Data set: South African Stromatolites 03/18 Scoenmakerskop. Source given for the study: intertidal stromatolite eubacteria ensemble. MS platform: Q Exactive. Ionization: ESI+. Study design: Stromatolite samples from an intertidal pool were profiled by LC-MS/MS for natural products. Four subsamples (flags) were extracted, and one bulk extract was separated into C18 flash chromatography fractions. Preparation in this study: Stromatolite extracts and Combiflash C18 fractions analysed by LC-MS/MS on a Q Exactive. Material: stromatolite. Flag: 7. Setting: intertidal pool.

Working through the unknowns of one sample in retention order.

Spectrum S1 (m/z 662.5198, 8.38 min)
{"mzs": [81.070, 82.029, 83.086, 95.086, 97.101, 100.039, 109.101, 111.117, 118.050, 123.117, 130.050, 266.248, 267.232, 278.248, 279.232, 284.258, 302.269, 307.226, 324.254, 325.238, 342.264, 360.276, 402.285, 414.285, 608.488, 626.499, 644.510, 662.521], "intensities": [160, 68, 122, 169, 137, 999, 110, 61, 465, 83, 108, 107, 84, 80, 59, 143, 276, 95, 348, 75, 215, 65, 69, 90, 85, 180, 221, 117], "ann": ["C6H9+", "C4H4NO+", "C6H11+", "C7H11+", "C7H13+", "C4H6NO2+", "C8H13+", "C8H15+", "C4H8NO3+", "C9H15+", "C5H8NO3+", "C17H32NO+", "C17H31O2+", "C18H32NO+", "C18H31O2+", "C17H34NO2+", "C17H36NO3+", "C19H31O3+", "C19H34NO3+", "C19H33O4+", "C19H36NO4+", "C19H38NO5+", "C21H40NO6+", "", "C36H66NO6+ (3 H2O lost)", "C36H68NO7+ (2 H2O lost)", "C36H70NO8+ (H2O lost)", "C36H72NO9+ precursor"]}
Result: Tentative composition C36H72NO9+. A better scan would help confirm this.

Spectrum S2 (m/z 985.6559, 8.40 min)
{"mzs": [86.097, 88.076, 100.112, 120.081, 146.118, 155.082, 159.113, 172.097, 187.108, 202.159, 261.160, 284.259, 326.269, 349.212, 377.209, 411.358, 420.249, 439.354, 448.236, 482.395, 488.312, 510.390, 547.315, 643.464, 858.594, 886.591, 957.658, 985.661], "intensities": [95, 80, 999, 44, 24, 52, 40, 22, 21, 19, 22, 19, 96, 96, 32, 193, 124, 165, 32, 25, 36, 134, 21, 71, 113, 132, 24, 81], "ann": ["C5H12N+", "C4H10NO+", "C6H14N+", "C8H10N+", "", "C7H11N2O2+", "C7H15N2O2+", "", "", "", "", "", "C19H36NO3+", "", "", "C24H47N2O3+", "C22H34N3O5+", "", "", "", "", "C28H52N3O5+", "", "", "C47H80N5O9+", "C48H80N5O10+ (C5H9NO lost)", "", "C53H89N6O11+ precursor"]}
Result: Tentatively CCCCCCCCCCC1OC(=O)C(CC(C)C)N(C)C(=O)C(C(C)C)NC(=O)C(Cc2ccccc2)NC(=O)C(C(C)CC)OC(=O)C(C(C)OC)NC(=O)C(C)NC(=O)C(CC(C)C)NC1=O or a related isomer (C53H88N6O11, [M+H]+). Class: Peptidomimetics.
Structure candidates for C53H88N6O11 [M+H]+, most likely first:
  CCCCCCCCCCC1OC(=O)C(CC(C)C)N(C)C(=O)C(C(C)C)NC(=O)C(Cc2ccccc2)NC(=O)C(C(C)CC)OC(=O)C(C(C)OC)NC(=O)C(C)NC(=O)C(CC(C)C)NC1=O, p=15%
  none of these, p=85%

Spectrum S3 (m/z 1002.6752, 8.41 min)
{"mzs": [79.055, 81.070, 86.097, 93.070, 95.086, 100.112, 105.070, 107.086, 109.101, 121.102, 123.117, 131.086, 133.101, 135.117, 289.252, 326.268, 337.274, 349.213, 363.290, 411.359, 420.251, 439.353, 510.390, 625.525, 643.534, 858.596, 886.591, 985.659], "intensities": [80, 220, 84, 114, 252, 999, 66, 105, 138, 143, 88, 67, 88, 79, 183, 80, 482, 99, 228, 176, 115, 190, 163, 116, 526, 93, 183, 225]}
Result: By mass alone: 135.117 C10H15+, 133.101 C10H13+, 131.086 C10H11+, 123.117 C9H15+, 121.102 C9H13+, 109.101 C8H13+, 107.086 C8H11+, 105.070 C8H9+, 100.112 C6H14N+, 95.086 C7H11+, 93.070 C7H9+, 86.097 C5H12N+, 81.070 C6H9+, 79.055 C6H7+.

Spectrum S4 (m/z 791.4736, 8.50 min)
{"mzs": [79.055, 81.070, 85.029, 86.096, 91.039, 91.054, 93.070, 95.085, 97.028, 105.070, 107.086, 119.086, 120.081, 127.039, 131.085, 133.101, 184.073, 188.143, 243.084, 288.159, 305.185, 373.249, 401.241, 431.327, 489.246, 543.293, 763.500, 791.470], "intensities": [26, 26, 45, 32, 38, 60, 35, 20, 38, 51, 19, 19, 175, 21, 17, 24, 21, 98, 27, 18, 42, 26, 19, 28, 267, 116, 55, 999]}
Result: By mass alone: 133.101 C10H13+, 131.085 C10H11+, 120.081 C8H10N+, 119.086 C9H11+, 107.086 C8H11+, 105.070 C8H9+, 97.028 C5H5O2+, 95.085 C7H11+, 93.070 C7H9+, 91.054 C7H7+, 91.039 C3H7O3+, 86.096 C5H12N+, 85.029 C4H5O2+, 81.070 C6H9+, 79.055 C6H7+. Commonly read as 120.081 (phenylalanine immonium), 91.054 (benzyl or tropylium), though other structures fit.

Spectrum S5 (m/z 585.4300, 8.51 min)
{"mzs": [81.070, 93.070, 95.086, 105.070, 107.086, 109.101, 119.086, 121.101, 131.086, 133.065, 133.101, 135.117, 145.101, 147.117, 157.101, 159.117, 169.101, 171.117, 173.133, 175.148, 183.117, 185.133, 187.148, 197.133, 203.143, 209.133, 211.148, 221.154], "intensities": [275, 317, 336, 282, 350, 999, 611, 393, 183, 192, 483, 233, 549, 228, 347, 385, 174, 257, 219, 247, 148, 151, 153, 208, 149, 188, 148, 136], "ann": ["C6H9+", "C7H9+", "C7H11+", "C8H9+", "C8H11+", "C8H13+", "C9H11+", "C9H13+", "C10H11+", "C9H9O+", "C10H13+", "C10H15+", "C11H13+", "C11H15+", "C12H13+", "C12H15+", "C13H13+", "C13H15+", "C13H17+", "C13H19+", "C14H15+", "C14H17+", "C14H19+", "C15H17+", "C14H19O+", "C16H17+", "C16H19+", "C14H21O2+"]}
Result: C40H57O3+; most likely C40H56O3 as [M+H]+. No structure assigned. Class: Prenol lipids.
Structure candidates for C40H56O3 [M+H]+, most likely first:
  Antheraxanthin, CC(C=CC=C(C)C=CC1=C(C)CC(O)CC1(C)C)=CC=CC=C(C)C=CC=C(C)C=CC12OC1(C)CC(O)CC2(C)C, p=24%
  capsanthin, CC(C=CC=C(C)C=CC(=O)C1(C)CC(O)CC1(C)C)=CC=CC=C(C)C=CC=C(C)C=CC1=C(C)CC(O)CC1(C)C, p=21%
  CC(=O)CCCC(C)(C)C(=O)C=CC(C)=CC=CC(C)=CC=CC=C(C)C=CC=C(C)C=CC12OC1(C)CCCC2(C)C, p=4%
  none of these, p=51%

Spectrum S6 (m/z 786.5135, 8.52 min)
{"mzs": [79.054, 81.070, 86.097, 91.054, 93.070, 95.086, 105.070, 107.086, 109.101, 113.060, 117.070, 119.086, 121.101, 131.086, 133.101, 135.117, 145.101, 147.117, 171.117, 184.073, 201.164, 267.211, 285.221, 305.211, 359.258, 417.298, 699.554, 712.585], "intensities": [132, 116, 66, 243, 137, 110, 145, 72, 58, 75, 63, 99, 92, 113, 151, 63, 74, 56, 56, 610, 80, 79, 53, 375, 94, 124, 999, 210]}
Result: By mass alone: 171.117 C13H15+, 147.117 C11H15+, 145.101 C11H13+, 135.117 C10H15+, 133.101 C10H13+, 131.086 C10H11+, 121.101 C9H13+, 119.086 C9H11+, 117.070 C9H9+, 113.060 C6H9O2+, 109.101 C8H13+, 107.086 C8H11+, 105.070 C8H9+, 95.086 C7H11+, 93.070 C7H9+, 91.054 C7H7+, 86.097 C5H12N+, 81.070 C6H9+, 79.054 C6H7+. Commonly read as 91.054 (benzyl or tropylium), though other structures fit.

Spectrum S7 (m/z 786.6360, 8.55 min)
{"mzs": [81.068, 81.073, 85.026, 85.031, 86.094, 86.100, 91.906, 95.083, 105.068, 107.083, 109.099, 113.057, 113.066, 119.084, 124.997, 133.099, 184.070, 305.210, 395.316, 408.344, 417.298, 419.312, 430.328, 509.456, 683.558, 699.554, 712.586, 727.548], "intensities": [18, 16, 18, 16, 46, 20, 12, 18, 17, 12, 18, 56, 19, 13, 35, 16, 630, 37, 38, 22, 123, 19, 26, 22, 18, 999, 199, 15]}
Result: Tentative composition C45H89NO7P+.

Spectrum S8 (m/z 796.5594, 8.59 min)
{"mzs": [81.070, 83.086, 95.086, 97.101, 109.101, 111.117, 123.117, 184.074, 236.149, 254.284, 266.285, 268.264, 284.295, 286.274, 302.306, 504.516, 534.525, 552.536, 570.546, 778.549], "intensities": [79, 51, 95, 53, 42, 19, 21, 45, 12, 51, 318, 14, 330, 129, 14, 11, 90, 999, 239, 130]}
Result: Losses from the precursor: H2O to 778.549. By mass alone: 97.101 C7H13+, 95.086 C7H11+, 83.086 C6H11+, 81.070 C6H9+.

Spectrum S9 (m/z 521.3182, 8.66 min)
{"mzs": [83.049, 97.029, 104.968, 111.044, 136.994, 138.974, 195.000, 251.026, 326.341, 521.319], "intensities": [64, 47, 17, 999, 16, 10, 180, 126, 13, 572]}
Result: By mass alone: 111.044 C6H7O2+, 83.049 C5H7O+.

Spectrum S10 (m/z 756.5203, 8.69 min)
{"mzs": [81.070, 86.096, 91.905, 93.069, 95.086, 97.101, 109.101, 118.086, 123.116, 165.967, 184.074, 249.146, 252.144, 253.147, 365.306, 491.379, 492.381, 518.398, 562.476, 580.491, 697.550, 697.755, 756.521], "intensities": [23, 16, 22, 14, 27, 12, 12, 22, 19, 11, 123, 10, 36, 17, 29, 21, 16, 15, 16, 616, 25, 12, 999], "ann": ["", "", "", "", "C7H11+", "", "", "", "", "", "", "", "C10H22NO6+", "", "C23H41O3+", "", "", "", "", "C33H67NNaO5+", "", "", "C39H75NNaO11+ precursor"]}
Result: C39H75NNaO11+; most likely C39H75NO11 as [M+Na]+. No structure assigned. This ion alone may not settle the call.

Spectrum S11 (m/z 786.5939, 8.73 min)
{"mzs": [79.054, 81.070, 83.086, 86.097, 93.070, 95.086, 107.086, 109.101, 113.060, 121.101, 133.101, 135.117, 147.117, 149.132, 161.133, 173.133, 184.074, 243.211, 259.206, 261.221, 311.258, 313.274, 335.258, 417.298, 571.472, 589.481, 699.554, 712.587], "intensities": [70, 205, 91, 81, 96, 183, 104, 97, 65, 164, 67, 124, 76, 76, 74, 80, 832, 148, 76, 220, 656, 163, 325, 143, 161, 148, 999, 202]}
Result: By mass alone: 173.133 C13H17+, 161.133 C12H17+, 149.132 C11H17+, 147.117 C11H15+, 135.117 C10H15+, 133.101 C10H13+, 121.101 C9H13+, 113.060 C6H9O2+, 109.101 C8H13+, 107.086 C8H11+, 95.086 C7H11+, 93.070 C7H9+, 86.097 C5H12N+, 83.086 C6H11+, 81.070 C6H9+, 79.054 C6H7+.

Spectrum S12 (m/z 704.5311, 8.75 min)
{"mzs": [81.070, 83.086, 95.086, 97.101, 109.101, 111.117, 123.117, 184.073, 226.217, 244.227, 254.284, 266.284, 284.295, 302.306, 492.477, 510.488, 528.499, 686.520], "intensities": [61, 40, 90, 39, 43, 20, 18, 18, 13, 120, 46, 269, 281, 13, 80, 999, 221, 37], "ann": ["C6H9+", "C6H11+", "C7H11+", "", "C8H13+", "", "", "", "", "C14H30NO2+", "C17H36N+", "C18H36N+", "C18H38NO+", "", "C32H62NO2+", "C32H64NO3+", "C32H66NO4+", ""]}
Result: Tentatively Alpha-Galactouronosylceramide II, CCCCCCCCCCCCCCCC(O)C(COC1OC(C(=O)O)C(O)C(O)C1O)NC(=O)C(O)CCCCCCCCCCCC or a related isomer (C38H73NO10, [M+H]+). Class: Sphingolipids.
Structure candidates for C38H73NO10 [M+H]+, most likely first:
  Alpha-Galactouronosylceramide II, CCCCCCCCCCCCCCCC(O)C(COC1OC(C(=O)O)C(O)C(O)C1O)NC(=O)C(O)CCCCCCCCCCCC, p=57%
  none of these, p=43%

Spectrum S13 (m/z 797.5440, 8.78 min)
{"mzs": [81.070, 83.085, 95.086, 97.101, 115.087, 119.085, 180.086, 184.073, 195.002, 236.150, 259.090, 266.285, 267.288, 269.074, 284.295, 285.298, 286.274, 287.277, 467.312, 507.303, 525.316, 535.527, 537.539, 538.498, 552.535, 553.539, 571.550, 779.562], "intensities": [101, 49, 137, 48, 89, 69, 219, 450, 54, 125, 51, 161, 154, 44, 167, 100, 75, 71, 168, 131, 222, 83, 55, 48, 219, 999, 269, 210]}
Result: By mass alone: 119.085 C9H11+, 115.087 C5H11N2O+, 95.086 C7H11+, 81.070 C6H9+.

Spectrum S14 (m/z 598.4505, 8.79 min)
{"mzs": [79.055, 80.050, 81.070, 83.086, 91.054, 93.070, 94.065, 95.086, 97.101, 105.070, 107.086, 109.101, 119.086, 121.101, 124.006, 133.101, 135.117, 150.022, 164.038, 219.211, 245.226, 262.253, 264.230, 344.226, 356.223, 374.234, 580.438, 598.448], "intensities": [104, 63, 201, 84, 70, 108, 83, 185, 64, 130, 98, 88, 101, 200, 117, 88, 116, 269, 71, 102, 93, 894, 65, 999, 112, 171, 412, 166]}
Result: Losses from the precursor: H2O to 580.438. By mass alone: 135.117 C10H15+, 133.101 C10H13+, 121.101 C9H13+, 119.086 C9H11+, 109.101 C8H13+, 107.086 C8H11+, 105.070 C8H9+, 97.101 C7H13+, 95.086 C7H11+, 94.065 C6H8N+, 93.070 C7H9+, 91.054 C7H7+, 83.086 C6H11+, 81.070 C6H9+, 80.050 C5H6N+, 79.055 C6H7+.

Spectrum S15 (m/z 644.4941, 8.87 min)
{"mzs": [80.050, 81.070, 83.086, 91.054, 93.070, 94.065, 95.086, 97.101, 105.070, 107.086, 109.101, 119.086, 123.117, 124.006, 133.101, 147.117, 150.022, 164.038, 176.038, 194.048, 259.243, 268.263, 276.269, 341.215, 358.242, 392.247, 626.483, 644.488], "intensities": [79, 196, 120, 107, 92, 278, 217, 93, 168, 88, 138, 134, 82, 165, 161, 109, 454, 162, 816, 128, 235, 100, 546, 145, 999, 175, 172, 104], "ann": ["C5H6N+", "C6H9+", "C6H11+", "C7H7+", "C7H9+", "C6H8N+", "C7H11+", "C7H13+", "C8H9+", "C8H11+", "C8H13+", "C9H11+", "C9H15+", "C2H6NO3S+", "C10H13+", "C11H15+", "C4H8NO3S+", "C5H10NO3S+", "C6H10NO3S+", "C6H12NO4S+", "C19H31+", "C17H34NO+", "C19H34N+", "C19H33O3S+", "C19H36NO3S+", "C19H38NO5S+", "C36H68NO5S+ (H2O lost)", "C36H70NO6S+ precursor"]}
Result: Tentative composition C36H70NO6S+.
Structure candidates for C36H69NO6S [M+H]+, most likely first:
  CCCCCCCCCCC=CCCC=CC(O)C(CS(=O)(=O)O)NC(=O)C(O)CCCCCCCCCCCCCCC, p=9%
  CC(C)CCCCCCCC=CCCC=CC(O)C(CS(=O)(=O)O)NC(=O)CC(O)CCCCCCCCCCCC(C)C (in silico), p=6%
  none of these, p=85%

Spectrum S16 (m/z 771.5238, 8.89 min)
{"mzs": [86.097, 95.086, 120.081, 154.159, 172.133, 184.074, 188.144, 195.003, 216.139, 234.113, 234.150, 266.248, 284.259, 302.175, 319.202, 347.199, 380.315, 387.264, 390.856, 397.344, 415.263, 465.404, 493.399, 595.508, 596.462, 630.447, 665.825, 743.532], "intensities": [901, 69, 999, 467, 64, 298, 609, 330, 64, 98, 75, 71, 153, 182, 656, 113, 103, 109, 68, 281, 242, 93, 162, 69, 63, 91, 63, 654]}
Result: By mass alone: 154.159 C10H20N+, 120.081 C8H10N+, 95.086 C7H11+, 86.097 C5H12N+. Commonly read as 120.081 (phenylalanine immonium), though other structures fit.

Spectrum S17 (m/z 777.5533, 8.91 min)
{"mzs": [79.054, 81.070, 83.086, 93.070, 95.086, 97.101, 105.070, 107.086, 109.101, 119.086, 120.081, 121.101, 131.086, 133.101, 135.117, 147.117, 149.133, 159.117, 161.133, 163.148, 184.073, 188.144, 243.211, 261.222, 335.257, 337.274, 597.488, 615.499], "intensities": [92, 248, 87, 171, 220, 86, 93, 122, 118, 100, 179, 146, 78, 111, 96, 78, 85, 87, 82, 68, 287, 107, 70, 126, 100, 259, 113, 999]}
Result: Losses from the precursor: C6H10O5 to 615.499, C6H12O6 to 597.488. By mass alone: 163.148 C12H19+, 161.133 C12H17+, 159.117 C12H15+, 149.133 C11H17+, 147.117 C11H15+, 135.117 C10H15+, 133.101 C10H13+, 131.086 C10H11+, 121.101 C9H13+, 120.081 C8H10N+, 119.086 C9H11+, 109.101 C8H13+, 107.086 C8H11+, 105.070 C8H9+, 97.101 C7H13+, 95.086 C7H11+, 93.070 C7H9+, 83.086 C6H11+, 81.070 C6H9+, 79.054 C6H7+. Commonly read as 120.081 (phenylalanine immonium), though other structures fit.

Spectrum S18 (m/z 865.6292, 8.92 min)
{"mzs": [81.033, 86.097, 97.029, 98.984, 104.107, 109.029, 125.000, 127.039, 158.851, 167.010, 184.073, 197.021, 226.084, 233.022, 251.033, 256.094, 264.269, 268.096, 269.043, 282.279, 292.097, 310.105, 328.116, 346.127, 788.547, 847.618, 865.629], "intensities": [11, 395, 24, 11, 999, 37, 257, 43, 12, 23, 788, 12, 41, 35, 11, 13, 323, 17, 15, 18, 15, 240, 766, 38, 71, 251, 486], "ann": ["", "C5H12N+", "", "", "C5H14NO+", "", "C2H6O4P+", "C6H7O3+", "", "", "C5H15NO4P+", "", "C7H17NO5P+", "", "", "", "C18H34N+", "", "", "", "", "C11H21NO7P+", "C11H23NO8P+", "", "C42H79NO10P+ (C3H11NO lost)", "C45H88N2O10P+ (H2O lost)", "C45H90N2O11P+ precursor"]}
Result: Tentative composition C45H90N2O11P+.

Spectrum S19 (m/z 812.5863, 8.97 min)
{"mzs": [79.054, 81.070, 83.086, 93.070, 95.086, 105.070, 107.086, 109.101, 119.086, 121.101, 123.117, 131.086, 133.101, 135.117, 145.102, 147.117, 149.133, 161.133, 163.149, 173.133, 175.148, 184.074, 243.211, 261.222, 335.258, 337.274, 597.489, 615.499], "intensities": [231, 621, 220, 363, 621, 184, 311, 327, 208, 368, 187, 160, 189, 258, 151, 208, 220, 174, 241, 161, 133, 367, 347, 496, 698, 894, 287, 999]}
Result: By mass alone: 173.133 C13H17+, 163.149 C12H19+, 161.133 C12H17+, 149.133 C11H17+, 147.117 C11H15+, 145.102 C11H13+, 135.117 C10H15+, 133.101 C10H13+, 131.086 C10H11+, 123.117 C9H15+, 121.101 C9H13+, 119.086 C9H11+, 109.101 C8H13+, 107.086 C8H11+, 105.070 C8H9+, 95.086 C7H11+, 93.070 C7H9+, 83.086 C6H11+, 81.070 C6H9+, 79.054 C6H7+.
